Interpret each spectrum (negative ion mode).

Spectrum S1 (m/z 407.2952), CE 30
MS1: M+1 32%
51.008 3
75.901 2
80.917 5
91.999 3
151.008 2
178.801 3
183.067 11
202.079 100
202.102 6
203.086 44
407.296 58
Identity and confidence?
Tentative formulas, best first: C28H39O2- 0.88. The first would be C28H40O2 as [M-H]-. Observed at 1.0 min.

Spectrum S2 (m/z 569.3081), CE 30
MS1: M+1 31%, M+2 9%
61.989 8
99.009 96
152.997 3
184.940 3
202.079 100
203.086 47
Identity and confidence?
Tentative formulas, best first: C28H45N2O10- 0.52. The first would be C28H46N2O10 as [M-H]-. Observed at 1.0 min.

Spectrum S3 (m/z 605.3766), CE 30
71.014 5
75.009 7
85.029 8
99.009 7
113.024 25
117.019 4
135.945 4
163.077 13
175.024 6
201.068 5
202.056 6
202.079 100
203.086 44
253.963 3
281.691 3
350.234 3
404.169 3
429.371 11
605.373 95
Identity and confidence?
No confident match or formula. The spectrum may be mixed. Observed at 1.0 min.

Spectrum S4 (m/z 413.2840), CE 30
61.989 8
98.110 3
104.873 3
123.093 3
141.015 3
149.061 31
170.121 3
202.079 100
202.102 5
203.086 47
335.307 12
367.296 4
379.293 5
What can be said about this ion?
Tentative formulas, best first: C22H41N2O3S- 0.60. The first would be C22H42N2O3S as [M-H]-. If C22H41N2O3S-: main product ions: 367.296 C21H39N2O3-, 335.307 C21H39N2O-, 149.061 C9H9O2-. The spectrum may be mixed. Observed at 1.0 min.

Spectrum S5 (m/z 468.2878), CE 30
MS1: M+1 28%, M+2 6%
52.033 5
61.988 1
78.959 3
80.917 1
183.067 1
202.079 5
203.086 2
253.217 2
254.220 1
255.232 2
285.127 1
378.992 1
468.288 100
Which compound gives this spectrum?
Tentative formulas, best first: C25H43NO5P- 0.59. If C25H43NO5P-: main product ions: 253.217 C16H29O2-, 78.959 O3P-. Observed at 1.0 min.

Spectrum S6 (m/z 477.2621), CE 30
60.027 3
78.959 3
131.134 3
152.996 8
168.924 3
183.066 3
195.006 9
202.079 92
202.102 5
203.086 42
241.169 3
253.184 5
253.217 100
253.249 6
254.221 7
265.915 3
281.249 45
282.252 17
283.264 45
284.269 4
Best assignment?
Assigned ions: 283.264 C18H35O2-, 281.249 C18H33O2-, 253.217 C16H29O2-, 195.006 C5H8O6P-. Tentative composition C23H42O8P-. Confidence 0.65. Observed at 1.0 min.

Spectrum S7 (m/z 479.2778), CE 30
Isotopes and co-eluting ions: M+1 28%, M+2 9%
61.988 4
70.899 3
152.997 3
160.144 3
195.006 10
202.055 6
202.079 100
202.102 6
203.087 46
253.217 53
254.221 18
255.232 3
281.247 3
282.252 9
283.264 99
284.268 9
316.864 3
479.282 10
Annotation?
Assigned ions: 283.264 C18H35O2-, 253.217 C16H29O2-, 195.006 C5H8O6P-. A weak lead: PA 20:0, C23H45O8P, [M-H]-. Confidence 0.66. Observed at 1.0 min.

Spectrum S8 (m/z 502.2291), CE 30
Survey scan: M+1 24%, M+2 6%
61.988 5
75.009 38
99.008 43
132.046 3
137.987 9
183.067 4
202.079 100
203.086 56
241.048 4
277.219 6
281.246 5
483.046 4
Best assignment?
Unassigned. Observed at 1.0 min.

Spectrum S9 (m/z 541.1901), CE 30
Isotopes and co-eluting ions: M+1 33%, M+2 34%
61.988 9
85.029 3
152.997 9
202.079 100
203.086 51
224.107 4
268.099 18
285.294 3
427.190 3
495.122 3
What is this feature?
Fragment formulas: 268.099 C16H14NO3-, 224.107 C15H14NO-, 152.997 C4H6ClO4-. Tentatively Asperphenamate, O=C(NC(COC(=O)C(Cc1ccccc1)NC(=O)c1ccccc1)Cc1ccccc1)c1ccccc1 (C32H30N2O4, [M+Cl]-). Confidence 0.51. Observed at 1.0 min.

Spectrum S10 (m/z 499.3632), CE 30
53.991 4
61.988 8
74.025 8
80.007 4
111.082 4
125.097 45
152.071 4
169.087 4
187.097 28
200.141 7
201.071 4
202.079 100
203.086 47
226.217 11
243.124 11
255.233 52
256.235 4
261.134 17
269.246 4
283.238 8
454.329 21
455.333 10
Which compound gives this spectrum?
No confident match or formula. The spectrum may be mixed. Observed at 1.0 min.

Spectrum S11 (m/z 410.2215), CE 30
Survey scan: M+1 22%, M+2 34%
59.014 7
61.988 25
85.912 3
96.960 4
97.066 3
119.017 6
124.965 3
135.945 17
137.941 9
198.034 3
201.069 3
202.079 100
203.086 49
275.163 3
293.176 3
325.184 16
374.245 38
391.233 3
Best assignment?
Losses from the precursor: HCl to 374.245. Tentative formulas, best first: C21H33ClN3O3- 0.12; C19H38ClNO4P- 0.09. Observed at 1.0 min.

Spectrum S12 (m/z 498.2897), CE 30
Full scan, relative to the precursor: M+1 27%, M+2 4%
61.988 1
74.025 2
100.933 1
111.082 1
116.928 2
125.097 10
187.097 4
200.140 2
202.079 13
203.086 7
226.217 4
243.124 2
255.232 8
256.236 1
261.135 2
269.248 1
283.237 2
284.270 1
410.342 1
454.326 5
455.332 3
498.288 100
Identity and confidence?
Tentative composition C26H44NO6S-. Confidence 0.66. Observed at 1.0 min.

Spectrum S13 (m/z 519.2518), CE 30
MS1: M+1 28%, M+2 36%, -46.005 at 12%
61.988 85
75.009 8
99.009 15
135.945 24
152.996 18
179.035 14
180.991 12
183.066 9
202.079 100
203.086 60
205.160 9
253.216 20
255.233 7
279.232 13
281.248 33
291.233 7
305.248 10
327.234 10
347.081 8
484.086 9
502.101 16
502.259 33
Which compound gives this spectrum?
Tentative composition C22H45ClO9P-. This ion alone may not settle the call. Observed at 1.0 min.

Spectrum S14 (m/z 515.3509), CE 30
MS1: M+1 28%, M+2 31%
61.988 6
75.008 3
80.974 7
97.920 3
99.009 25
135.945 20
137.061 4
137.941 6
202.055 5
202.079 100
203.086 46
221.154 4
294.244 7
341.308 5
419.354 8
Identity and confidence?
Tentative composition C29H52ClO5-. This ion alone may not settle the call. Observed at 1.0 min.

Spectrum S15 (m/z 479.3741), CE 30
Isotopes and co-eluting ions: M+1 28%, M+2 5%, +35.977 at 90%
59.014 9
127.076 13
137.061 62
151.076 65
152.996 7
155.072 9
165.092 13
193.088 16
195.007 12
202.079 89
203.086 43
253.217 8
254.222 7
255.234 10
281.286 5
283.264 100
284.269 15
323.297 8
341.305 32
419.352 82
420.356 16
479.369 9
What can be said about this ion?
Losses from the precursor: C2H4O2 to 419.352. Fragments: 419.352 C27H47O3-, 341.305 C21H41O3-, 283.264 C18H35O2-, 193.088 C11H13O3-, 151.076 C9H11O2-, 137.061 C8H9O2-. Tentative composition C29H51O5-. Confidence 0.84. Observed at 1.0 min.

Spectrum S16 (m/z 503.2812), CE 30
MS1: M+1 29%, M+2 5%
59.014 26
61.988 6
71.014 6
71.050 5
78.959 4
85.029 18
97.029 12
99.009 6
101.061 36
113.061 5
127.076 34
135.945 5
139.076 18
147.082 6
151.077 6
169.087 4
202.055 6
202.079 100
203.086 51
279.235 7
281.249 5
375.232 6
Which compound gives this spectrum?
Tentative formulas, best first: C32H39O5- 0.26. Observed at 1.0 min.

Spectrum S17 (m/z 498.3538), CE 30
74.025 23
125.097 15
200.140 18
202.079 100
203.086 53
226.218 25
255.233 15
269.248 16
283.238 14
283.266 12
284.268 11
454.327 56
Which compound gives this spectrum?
Unknown. The spectrum may be mixed. Observed at 1.0 min.

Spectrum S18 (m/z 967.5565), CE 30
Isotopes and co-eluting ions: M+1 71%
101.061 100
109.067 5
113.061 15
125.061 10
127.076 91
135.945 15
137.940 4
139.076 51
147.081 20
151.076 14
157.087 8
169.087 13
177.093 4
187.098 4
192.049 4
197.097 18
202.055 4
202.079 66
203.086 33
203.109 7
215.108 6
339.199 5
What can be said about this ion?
No annotation. Observed at 1.0 min.

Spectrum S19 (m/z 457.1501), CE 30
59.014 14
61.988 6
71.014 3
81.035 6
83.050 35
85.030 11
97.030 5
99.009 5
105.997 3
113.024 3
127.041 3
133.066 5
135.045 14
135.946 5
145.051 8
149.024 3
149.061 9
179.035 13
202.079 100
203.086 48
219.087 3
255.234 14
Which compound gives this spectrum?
Tentative formulas, best first: C24H25O9- 0.92. The first would be C24H26O9 as [M-H]-. If C24H25O9-: assigned ions: 179.035 C9H7O4-, 149.061 C9H9O2-, 135.045 C8H7O2-, 85.030 C4H5O2-, 83.050 C5H7O-, 59.014 C2H3O2-. The spectrum may be mixed. Observed at 1.0 min.

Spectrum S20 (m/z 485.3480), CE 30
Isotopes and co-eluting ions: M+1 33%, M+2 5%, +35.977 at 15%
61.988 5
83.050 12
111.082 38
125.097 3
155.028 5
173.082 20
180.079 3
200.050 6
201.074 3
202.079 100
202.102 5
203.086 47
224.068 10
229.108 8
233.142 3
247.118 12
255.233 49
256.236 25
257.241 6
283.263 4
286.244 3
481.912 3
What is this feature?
No annotation. Observed at 1.0 min.

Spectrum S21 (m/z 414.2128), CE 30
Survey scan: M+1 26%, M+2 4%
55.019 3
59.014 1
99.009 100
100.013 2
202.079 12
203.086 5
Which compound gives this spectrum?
Tentative formulas, best first: C20H32NO8- 0.90. The first would be C20H33NO8 as [M-H]-. Observed at 1.0 min.

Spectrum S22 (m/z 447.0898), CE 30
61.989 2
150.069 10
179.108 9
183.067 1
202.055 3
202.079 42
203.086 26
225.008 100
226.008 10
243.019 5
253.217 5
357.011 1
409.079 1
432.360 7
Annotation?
Tentative formulas, best first: C17H23N2O8S2- 0.39; C20H20ClN4O4S- 0.32. The spectrum may be mixed. Observed at 1.1 min.

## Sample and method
Acquired on: Thermo Orbitrap Exploris 120
Run type: pooled QC
Sample: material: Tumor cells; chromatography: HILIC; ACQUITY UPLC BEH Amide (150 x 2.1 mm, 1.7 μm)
Title: Comparative Untargeted Metabolomics of TIGAR-Knockout and Control HT29 CL.16E Cells
Accession: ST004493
